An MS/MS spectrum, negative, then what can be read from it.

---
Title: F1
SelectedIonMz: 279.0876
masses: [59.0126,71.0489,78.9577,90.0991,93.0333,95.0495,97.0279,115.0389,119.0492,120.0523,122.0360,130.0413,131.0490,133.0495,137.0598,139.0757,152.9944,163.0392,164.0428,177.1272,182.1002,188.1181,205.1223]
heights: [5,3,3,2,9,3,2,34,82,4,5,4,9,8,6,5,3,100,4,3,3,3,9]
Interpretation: Ion formula probably C14H15O6-. Energy setting: 27.5.

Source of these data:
Species named by the depositors: Cucurbita moschata
MS platform: Q Exactive
Dataset: Reference metabolome of Cucurbita moschata, several tissues, redundant spectra removed
